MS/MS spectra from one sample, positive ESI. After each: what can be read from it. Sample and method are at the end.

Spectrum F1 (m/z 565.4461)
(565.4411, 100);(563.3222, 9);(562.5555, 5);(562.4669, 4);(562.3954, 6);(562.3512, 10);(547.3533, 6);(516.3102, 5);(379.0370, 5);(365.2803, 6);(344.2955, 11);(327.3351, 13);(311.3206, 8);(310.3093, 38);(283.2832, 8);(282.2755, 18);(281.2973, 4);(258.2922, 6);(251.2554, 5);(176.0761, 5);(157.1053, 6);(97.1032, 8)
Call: Ion formula probably C32H62NaO6+. This ion alone may not settle the call. Retention 9.8 min.

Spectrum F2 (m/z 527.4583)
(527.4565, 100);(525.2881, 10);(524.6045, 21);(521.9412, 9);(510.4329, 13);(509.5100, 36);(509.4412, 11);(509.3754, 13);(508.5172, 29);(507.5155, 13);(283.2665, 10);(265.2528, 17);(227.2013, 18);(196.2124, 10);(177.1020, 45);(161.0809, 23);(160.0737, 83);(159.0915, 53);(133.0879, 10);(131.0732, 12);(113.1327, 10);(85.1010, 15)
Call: Ion formula probably C34H59N2O2+. Retention 9.7 min.

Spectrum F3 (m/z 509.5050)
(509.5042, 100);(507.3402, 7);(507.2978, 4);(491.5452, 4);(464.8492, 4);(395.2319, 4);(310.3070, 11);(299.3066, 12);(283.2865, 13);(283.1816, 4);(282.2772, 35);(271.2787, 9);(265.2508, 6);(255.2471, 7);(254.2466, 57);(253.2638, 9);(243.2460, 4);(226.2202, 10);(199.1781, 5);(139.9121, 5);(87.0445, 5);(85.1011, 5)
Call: Ion formula probably C32H65N2O2+. This scan alone may not settle the call. Retention 9.7 min.

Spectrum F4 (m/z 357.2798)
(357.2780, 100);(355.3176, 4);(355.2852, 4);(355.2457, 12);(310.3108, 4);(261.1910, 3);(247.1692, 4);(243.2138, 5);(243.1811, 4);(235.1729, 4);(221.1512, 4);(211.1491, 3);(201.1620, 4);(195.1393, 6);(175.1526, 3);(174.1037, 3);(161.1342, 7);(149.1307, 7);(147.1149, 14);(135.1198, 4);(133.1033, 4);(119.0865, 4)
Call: Composition C24H37O2+; not identified further. This scan alone may not settle the call. Retention 9.7 min.

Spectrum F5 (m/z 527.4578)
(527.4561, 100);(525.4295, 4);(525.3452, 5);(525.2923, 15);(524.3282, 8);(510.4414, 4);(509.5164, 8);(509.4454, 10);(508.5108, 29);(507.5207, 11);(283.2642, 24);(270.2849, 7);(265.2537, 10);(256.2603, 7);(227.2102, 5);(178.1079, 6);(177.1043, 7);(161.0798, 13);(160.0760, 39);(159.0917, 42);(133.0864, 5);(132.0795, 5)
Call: [M+H]+ of C34H58N2O2; probably N-lignoceroyl-5-hydroxytryptamide, CCCCCCCCCCCCCCCCCCCCCCCC(=O)NCCc1c[nH]c2ccc(O)cc12 or a near isomer. Retention 9.7 min.

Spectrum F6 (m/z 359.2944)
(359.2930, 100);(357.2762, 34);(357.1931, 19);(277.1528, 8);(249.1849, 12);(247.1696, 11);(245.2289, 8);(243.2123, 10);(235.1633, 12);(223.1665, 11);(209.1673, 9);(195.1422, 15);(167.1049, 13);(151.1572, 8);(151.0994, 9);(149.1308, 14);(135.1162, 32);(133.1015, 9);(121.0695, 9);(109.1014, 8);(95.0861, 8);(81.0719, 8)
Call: Ion formula probably C24H39O2+. Retention 9.8 min.

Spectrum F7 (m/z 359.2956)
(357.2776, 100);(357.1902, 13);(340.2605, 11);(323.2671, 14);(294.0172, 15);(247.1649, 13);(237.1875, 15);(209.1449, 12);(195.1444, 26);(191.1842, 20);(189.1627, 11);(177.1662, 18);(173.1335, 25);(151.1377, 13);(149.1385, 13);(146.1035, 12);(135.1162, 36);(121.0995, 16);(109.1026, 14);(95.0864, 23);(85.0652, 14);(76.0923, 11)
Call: Small ions: 135.1162 C10H15+, 85.0652 C5H9O+. Tentative formulas, best first: C24H39O2+, score 0.10. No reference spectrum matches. Retention 9.8 min.

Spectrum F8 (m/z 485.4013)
(485.3991, 42) = C32H53O3+ precursor;(483.4096, 15);(482.4638, 8);(482.4346, 10);(482.3975, 17);(468.3966, 30) = C32H52O2+•;(467.3883, 100) = C32H51O2+ (H2O lost);(464.5359, 14);(464.3859, 21);(437.9661, 11);(412.1667, 12);(367.3385, 8);(351.3144, 10);(351.1631, 9);(329.3327, 8);(316.2937, 8);(308.2372, 9);(261.2350, 11);(214.1748, 9);(177.0941, 10);(143.0225, 8);(111.0455, 13)
Call: Ion formula probably C32H53O3+. This scan alone may not settle the call. Retention 9.8 min.

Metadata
Organism or sample type: Homo sapiens
MS platform: maXis impact HD
Material: stool (fecal swab)
Extract: 90% ethanol-water
Method: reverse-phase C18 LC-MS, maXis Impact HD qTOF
Title: American Gut Phase 1 - Metabolomics
Tags: human, stool, fecal, metabolome
